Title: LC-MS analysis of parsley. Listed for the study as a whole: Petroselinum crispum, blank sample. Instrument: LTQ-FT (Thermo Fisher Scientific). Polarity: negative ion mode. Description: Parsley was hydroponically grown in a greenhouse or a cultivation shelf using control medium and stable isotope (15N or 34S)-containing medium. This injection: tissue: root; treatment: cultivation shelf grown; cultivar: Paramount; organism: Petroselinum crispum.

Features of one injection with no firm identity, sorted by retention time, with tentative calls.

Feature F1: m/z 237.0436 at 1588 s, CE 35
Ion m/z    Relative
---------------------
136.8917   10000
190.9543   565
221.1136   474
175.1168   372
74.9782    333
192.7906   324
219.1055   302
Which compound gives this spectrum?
Likely inorganic or metal-containing ion.

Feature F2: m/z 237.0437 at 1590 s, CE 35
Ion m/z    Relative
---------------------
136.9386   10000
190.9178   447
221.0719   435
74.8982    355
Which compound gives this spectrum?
Likely inorganic or metal-containing ion.

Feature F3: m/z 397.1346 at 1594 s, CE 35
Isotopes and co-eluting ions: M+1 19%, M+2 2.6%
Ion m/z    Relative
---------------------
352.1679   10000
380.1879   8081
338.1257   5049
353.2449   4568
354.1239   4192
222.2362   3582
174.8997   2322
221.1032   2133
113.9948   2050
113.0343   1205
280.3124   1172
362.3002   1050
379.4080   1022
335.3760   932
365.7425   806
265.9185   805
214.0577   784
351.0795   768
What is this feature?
Tentative composition C15H25O12-. A better scan would help confirm this. Some main peaks are unassigned, so the spectrum may be mixed.

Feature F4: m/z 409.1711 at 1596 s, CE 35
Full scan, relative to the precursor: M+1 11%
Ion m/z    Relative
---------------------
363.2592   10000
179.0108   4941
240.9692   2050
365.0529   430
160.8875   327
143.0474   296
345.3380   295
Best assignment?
Composition C17H29O11-; not identified further. A better scan would help confirm this. Some main peaks are unassigned, so the spectrum may be mixed.

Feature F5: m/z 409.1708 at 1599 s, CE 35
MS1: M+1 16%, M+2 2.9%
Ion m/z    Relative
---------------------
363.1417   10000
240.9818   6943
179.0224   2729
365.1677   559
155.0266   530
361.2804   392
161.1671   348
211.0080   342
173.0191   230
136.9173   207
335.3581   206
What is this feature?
Tentative composition C17H29O11-. A better scan would help confirm this. Some main peaks are unassigned, so the spectrum may be mixed.

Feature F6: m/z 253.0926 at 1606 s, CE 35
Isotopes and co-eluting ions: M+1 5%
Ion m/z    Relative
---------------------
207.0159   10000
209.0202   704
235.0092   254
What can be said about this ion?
Tentative composition C9H17O8-. A better scan would help confirm this. Some main peaks are unassigned, so the spectrum may be mixed.

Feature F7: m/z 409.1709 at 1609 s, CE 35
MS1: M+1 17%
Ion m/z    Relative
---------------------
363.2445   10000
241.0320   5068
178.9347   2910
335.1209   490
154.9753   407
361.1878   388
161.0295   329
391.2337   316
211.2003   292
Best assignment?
Tentative composition C17H29O11-. A better scan would help confirm this. Some main peaks are unassigned, so the spectrum may be mixed.

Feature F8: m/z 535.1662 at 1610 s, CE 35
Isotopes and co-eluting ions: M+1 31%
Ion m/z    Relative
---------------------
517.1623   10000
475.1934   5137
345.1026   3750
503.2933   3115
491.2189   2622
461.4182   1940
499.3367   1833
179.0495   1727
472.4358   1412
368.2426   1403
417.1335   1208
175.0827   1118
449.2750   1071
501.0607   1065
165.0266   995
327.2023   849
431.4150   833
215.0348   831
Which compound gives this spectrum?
Tentative composition C22H31O15-. Another ion of the same compound would help confirm this. Some main peaks are unassigned, so the spectrum may be mixed.

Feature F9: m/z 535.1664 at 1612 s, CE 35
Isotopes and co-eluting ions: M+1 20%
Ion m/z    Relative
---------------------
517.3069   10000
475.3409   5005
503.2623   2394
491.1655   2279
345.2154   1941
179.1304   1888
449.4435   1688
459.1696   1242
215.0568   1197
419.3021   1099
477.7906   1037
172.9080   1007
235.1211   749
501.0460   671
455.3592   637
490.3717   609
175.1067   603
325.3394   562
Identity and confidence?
Tentative composition C22H31O15-. Another ion of the same compound would help confirm this. Some main peaks are unassigned, so the spectrum may be mixed.

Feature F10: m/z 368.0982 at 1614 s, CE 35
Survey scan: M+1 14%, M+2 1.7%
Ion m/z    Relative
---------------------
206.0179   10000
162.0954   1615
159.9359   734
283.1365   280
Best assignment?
Composition C16H18NO9-; not identified further. A better scan would help confirm this. Some main peaks are unassigned, so the spectrum may be mixed.

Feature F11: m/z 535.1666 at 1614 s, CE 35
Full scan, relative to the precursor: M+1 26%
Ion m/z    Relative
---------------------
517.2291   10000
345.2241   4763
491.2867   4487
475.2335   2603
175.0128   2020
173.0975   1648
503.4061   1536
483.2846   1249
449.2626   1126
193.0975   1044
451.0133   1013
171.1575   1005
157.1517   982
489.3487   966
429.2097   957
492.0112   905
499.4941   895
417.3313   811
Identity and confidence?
Tentative composition C22H31O15-. Another ion of the same compound would help confirm this. Some main peaks are unassigned, so the spectrum may be mixed.

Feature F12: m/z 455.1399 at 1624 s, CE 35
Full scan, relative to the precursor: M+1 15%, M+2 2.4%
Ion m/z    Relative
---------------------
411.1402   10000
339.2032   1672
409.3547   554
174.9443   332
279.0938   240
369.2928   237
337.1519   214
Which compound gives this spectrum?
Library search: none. Formula candidates: C20H28N2O6PS- (score 0.09, explains 52%).

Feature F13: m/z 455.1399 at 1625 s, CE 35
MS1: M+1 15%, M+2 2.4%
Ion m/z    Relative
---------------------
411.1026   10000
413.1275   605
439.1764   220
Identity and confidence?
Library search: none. Formula candidates: C22H23N4O5S- (score 0.19, explains 78%).

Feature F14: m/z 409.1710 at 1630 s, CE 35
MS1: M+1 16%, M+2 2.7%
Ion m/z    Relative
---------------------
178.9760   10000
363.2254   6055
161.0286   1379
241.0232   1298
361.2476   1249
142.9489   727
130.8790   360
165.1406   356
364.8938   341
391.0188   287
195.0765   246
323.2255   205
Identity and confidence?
Composition C17H29O11-; not identified further. A better scan would help confirm this. Some main peaks are unassigned, so the spectrum may be mixed.

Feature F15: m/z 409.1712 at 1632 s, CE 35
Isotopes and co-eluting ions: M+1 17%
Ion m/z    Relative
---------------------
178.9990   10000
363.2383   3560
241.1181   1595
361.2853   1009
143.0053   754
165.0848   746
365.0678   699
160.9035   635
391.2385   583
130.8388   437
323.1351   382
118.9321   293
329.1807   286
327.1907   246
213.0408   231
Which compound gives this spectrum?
Composition C17H29O11-; not identified further. A better scan would help confirm this.

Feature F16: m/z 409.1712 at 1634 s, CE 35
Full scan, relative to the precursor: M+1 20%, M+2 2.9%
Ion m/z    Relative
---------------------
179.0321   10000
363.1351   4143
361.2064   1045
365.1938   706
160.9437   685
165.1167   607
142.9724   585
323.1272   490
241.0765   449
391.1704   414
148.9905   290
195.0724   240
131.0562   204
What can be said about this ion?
Composition C17H29O11-; not identified further. A better scan would help confirm this. Some main peaks are unassigned, so the spectrum may be mixed.

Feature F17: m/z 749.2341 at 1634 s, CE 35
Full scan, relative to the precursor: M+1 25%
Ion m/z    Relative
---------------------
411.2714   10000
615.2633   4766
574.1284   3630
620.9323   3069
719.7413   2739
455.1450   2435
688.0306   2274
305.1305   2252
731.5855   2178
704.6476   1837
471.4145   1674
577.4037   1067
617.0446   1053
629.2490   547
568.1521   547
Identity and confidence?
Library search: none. Formula candidates: C22H46N4O22P- (score 0.42, explains 52%).

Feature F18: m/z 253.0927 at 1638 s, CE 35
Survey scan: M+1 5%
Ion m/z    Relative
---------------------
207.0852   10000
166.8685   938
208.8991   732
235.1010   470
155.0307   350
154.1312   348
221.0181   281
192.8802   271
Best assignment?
Tentative composition C9H17O8-.

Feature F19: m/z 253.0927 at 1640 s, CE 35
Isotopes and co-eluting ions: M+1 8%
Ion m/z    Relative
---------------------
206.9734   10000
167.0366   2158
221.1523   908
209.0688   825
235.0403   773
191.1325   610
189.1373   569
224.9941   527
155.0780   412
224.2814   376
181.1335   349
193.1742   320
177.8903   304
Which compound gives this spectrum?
Tentative composition C9H17O8-. A better scan would help confirm this. Some main peaks are unassigned, so the spectrum may be mixed.

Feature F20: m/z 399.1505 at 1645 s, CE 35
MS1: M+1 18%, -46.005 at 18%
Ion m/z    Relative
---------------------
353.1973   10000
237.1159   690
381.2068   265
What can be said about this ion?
Tentative composition C15H27O12-. A better scan would help confirm this. Some main peaks are unassigned, so the spectrum may be mixed.

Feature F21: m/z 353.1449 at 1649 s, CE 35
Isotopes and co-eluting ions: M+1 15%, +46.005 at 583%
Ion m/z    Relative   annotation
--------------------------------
221.1038   10000      C9H17O6-
160.9962   1050
233.1235   248
Annotation?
Tentative composition C14H25O10-. A better scan would help confirm this.

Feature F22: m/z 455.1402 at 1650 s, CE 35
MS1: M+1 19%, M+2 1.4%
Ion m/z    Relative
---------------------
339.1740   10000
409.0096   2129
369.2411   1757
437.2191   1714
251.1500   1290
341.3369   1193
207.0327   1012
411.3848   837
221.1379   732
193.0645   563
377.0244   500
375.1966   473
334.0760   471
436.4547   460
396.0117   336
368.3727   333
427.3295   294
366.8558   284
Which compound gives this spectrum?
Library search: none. Formula candidates: C20H28N2O6PS- (score 0.10, explains 40%).

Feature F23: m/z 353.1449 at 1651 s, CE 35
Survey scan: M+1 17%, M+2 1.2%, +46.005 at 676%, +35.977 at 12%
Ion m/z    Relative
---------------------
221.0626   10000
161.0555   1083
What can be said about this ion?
Composition C14H25O10-; not identified further. A better scan would help confirm this. Some main peaks are unassigned, so the spectrum may be mixed.

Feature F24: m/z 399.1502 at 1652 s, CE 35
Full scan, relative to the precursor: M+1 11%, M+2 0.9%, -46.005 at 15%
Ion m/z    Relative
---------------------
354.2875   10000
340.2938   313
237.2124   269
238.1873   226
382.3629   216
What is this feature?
Tentative composition C15H27O12-. A better scan would help confirm this. Some main peaks are unassigned, so the spectrum may be mixed.

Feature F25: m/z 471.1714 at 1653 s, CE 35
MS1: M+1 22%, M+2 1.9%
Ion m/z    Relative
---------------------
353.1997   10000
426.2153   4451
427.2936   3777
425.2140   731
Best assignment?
Tentative composition C18H31O14-. A better scan would help confirm this. Some main peaks are unassigned, so the spectrum may be mixed.
